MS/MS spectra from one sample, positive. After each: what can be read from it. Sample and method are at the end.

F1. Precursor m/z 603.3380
(227.127,100) C12H19O4+, (171.102,73) C9H15O3+, (397.222,62) C21H33O7+, (415.232,54) C21H35O8+, (125.097,36) C8H13O+, (245.139,31) C12H21O5+, (97.099,31), (601.371,31), (153.093,24), (567.321,21), (398.229,20) C21H34O7+•, (417.229,17), (107.087,15), (401.222,14), (228.130,14), (416.236,11), (549.304,11) C30H45O9+ (loss of 3 H2O), (139.110,10).
Result: Ion formula probably C30H51O12+. Retention 5.1 min.

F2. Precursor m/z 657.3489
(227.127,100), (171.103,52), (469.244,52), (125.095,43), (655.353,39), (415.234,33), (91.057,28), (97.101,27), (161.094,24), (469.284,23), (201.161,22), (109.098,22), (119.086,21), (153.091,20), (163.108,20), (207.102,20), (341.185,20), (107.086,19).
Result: Low-mass fragments fit 119.086 C9H11+, 107.086 C8H11+, 97.101 C7H13+. Retention 5.2 min.

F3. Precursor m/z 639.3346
(639.335,100) precursor, (451.229,33) C22H36NaO8+, (211.094,20) C9H16NaO4+, (452.237,15) C22H37NaO8+•, (637.348,14), (267.155,11) C13H24NaO4+, (636.397,10), (145.100,10) C11H13+, (437.216,10), (121.098,9), (125.097,8) C8H13O+, (335.202,8) C23H27O2+, (97.101,7) C7H13+, (235.132,7) C14H19O3+, (157.091,7), (109.066,7), (163.110,7) C9H16NaO+, (123.080,7) C8H11O+.
Result: Ion formula probably C31H52NaO12+. This ion alone may not settle the call. Confidence 0.79. Retention 5.2 min.

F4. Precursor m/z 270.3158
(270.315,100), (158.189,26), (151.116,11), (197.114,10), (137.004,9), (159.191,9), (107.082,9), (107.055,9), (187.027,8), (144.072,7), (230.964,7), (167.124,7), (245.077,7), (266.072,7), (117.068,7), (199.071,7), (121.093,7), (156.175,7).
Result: Composition C18H40N+; not identified further. Retention 5.2 min.

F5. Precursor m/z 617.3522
(227.128,100) C12H19O4+, (411.235,57) C22H35O7+, (171.104,51), (125.097,35) C8H13O+, (429.249,33) C22H37O8+, (241.142,31) C13H21O4+, (599.341,27) C31H51O11+ (loss of H2O), (581.341,27), (415.235,26) C21H35O8+, (615.349,26), (185.116,24) C10H17O3+, (393.229,23) C22H33O6+, (397.222,22) C21H33O7+, (139.110,19), (228.129,19), (412.239,17), (107.088,17), (97.104,16).
Result: Ion formula probably C31H53O12+. Retention 5.2 min.

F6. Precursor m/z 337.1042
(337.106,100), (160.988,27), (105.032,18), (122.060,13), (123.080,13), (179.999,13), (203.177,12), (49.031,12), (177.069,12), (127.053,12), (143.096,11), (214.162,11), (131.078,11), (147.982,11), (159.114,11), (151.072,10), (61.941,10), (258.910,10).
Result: Ion formula probably C18H18NaO5+. This ion alone may not settle the call. Retention 5.3 min.

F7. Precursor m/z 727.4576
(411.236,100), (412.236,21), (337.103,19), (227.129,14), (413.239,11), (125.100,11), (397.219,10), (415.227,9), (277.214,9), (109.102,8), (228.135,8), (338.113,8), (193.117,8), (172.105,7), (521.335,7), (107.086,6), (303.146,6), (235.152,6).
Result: Low-mass fragments fit 109.102 C8H13+, 107.086 C8H11+. Retention 5.4 min.

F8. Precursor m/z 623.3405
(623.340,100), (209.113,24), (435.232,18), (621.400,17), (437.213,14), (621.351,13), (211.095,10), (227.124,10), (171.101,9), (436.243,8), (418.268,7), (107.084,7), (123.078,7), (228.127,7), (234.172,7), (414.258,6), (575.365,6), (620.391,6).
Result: Ion formula probably C31H52NaO11+. Retention 5.4 min.

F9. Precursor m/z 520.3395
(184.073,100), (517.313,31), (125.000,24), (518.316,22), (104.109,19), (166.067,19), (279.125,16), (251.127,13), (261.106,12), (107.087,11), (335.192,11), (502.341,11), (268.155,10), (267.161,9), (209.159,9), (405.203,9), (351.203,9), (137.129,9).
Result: A weak lead: LPC 18:2, C26H50NO7P, [M+H]+. Retention 5.4 min.

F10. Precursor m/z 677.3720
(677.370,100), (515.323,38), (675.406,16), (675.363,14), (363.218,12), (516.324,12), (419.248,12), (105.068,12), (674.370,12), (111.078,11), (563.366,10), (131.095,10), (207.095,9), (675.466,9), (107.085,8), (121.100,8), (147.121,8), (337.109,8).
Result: Ion formula probably C31H58NaO14+. Retention 5.5 min.

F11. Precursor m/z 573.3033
(313.273,100) C19H37O3+, (314.274,29), (155.010,25) C3H8O5P+, (98.981,15), (239.234,11), (347.180,10), (295.153,9) C16H23O5+, (155.035,9), (171.106,9), (209.132,8) C16H17+, (405.283,8) C21H41O7+, (191.101,8), (417.233,8), (267.156,8), (261.034,7), (375.227,7), (331.276,7), (291.199,7).
Result: Likely the lipid LPI 16:0 (C25H49O12P, [M+H]+). Confidence 0.72. Retention 5.5 min.

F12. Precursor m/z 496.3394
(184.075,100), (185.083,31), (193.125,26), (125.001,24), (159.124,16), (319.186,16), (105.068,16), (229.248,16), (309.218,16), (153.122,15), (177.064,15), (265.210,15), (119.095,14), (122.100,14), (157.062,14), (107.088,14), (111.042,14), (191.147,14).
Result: Ion formula probably C24H51NO7P+. Retention 5.5 min.

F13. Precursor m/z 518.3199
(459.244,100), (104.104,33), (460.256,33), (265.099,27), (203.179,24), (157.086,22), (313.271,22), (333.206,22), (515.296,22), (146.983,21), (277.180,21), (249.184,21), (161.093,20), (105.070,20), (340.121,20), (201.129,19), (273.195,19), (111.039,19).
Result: Composition C24H50NNaO7P+; not identified further. This scan alone may not settle the call. Retention 5.6 min.

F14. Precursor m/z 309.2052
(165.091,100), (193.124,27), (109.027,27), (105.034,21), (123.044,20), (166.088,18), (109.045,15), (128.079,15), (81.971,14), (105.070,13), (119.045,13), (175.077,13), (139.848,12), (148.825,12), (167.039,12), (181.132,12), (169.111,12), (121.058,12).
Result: Composition C18H29O4+; not identified further. This scan alone may not settle the call. Some main peaks are unassigned, so the spectrum may be mixed. Retention 5.6 min.

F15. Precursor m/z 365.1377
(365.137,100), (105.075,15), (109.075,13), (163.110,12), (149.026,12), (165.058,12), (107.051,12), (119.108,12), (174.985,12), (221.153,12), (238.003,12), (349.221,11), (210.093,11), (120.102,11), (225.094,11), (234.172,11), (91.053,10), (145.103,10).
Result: Ion formula probably C20H22NaO5+. This ion alone may not settle the call. Retention 5.7 min.

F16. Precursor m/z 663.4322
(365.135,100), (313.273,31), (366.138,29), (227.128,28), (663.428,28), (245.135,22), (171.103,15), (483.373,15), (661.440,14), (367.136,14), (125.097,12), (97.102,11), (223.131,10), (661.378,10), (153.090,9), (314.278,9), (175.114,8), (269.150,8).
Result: Low-mass fragments fit 97.102 C7H13+. Retention 5.9 min.

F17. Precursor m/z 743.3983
(483.370,100) C28H51O6+, (484.372,29), (171.100,23), (125.097,19) C8H13O+, (313.274,14) C19H37O3+, (227.126,14) C12H19O4+, (109.101,10) C8H13+, (107.084,7), (485.374,7), (97.101,7) C7H13+, (403.280,6), (126.099,5), (163.111,5) C11H15O+, (172.102,5), (135.081,5) C9H11O+, (143.107,4) C8H15O2+, (463.269,4) C19H44O10P+, (739.478,4).
Result: A weak lead: PI 25:1;O2, C34H63O15P, [M+H]+. Confidence 0.63. Retention 6.0 min.

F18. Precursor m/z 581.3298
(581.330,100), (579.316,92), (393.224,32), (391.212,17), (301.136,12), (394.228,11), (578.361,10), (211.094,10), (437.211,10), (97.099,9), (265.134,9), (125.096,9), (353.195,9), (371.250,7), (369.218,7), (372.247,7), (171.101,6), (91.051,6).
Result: Ion formula probably C29H50NaO10+. This scan alone may not settle the call. Retention 6.0 min.

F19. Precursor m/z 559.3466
(171.101,100) C9H15O3+, (227.127,85) C12H19O4+, (371.242,46) C20H35O6+, (415.235,32) C21H35O8+, (125.095,31) C8H13O+, (397.220,24) C21H33O7+, (556.852,22), (541.340,21) C29H49O9+ (loss of H2O), (372.249,21), (228.130,21), (283.226,20) C17H31O3+, (97.100,19) C7H13+, (301.140,18), (559.342,17) precursor, (416.241,16) C21H36O8+•, (105.069,15), (245.136,15), (135.080,14) C9H11O+.
Result: Ion formula probably C29H51O10+. Retention 6.0 min.

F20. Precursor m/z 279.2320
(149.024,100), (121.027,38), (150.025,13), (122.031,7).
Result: Ion formula probably C18H31O2+. This scan alone may not settle the call. Some main peaks are unassigned, so the spectrum may be mixed. Retention 6.1 min.

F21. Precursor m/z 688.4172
(505.349,100) C28H50NaO6+, (629.343,94) C30H55NaO10P+ (loss of C3H9N), (688.417,56) precursor, (146.981,50) C2H5NaO4P+, (506.353,40), (630.349,30), (227.133,30), (631.351,26), (184.074,24), (685.430,21), (686.432,19), (401.226,17), (125.095,16) C6H14NaO+, (505.421,16) C30H58NaO4+, (507.352,15), (515.334,15), (147.118,15), (171.102,14) C9H15O3+.
Result: Likely the lipid PC 25:1;O2 (C33H64NO10P, [M+Na]+). Confidence 0.83. Retention 6.1 min.

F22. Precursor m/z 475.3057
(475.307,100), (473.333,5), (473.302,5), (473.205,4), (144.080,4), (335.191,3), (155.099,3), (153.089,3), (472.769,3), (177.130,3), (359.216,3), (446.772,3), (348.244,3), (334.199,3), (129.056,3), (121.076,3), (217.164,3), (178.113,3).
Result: Ion formula probably C28H43O6+. This scan alone may not settle the call. Retention 6.1 min.

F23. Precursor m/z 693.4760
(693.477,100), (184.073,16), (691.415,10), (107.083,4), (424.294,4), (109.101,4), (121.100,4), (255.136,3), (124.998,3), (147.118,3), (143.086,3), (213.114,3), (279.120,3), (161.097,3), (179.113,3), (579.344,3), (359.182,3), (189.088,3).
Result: Low-mass fragments fit 143.086 C11H11+, 109.101 C8H13+. Retention 6.2 min.

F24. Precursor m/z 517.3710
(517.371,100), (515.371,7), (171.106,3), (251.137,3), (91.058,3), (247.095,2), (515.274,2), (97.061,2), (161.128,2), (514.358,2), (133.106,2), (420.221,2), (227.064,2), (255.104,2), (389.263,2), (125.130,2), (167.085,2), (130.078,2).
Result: Unknown. Retention 6.3 min.

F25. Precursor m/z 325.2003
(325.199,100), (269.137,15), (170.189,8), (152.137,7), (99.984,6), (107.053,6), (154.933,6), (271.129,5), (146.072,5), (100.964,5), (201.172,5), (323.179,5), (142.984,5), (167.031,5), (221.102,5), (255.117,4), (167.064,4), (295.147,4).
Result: Ion formula probably C18H29O5+. Retention 6.4 min.

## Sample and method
Species named by the depositors: Homo sapiens
Instrument: maXis
Study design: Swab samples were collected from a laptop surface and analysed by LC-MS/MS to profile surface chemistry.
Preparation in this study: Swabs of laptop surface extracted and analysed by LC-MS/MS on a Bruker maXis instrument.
Setting: laptop surface
Material: laptop surface swab
Project: laptop v3
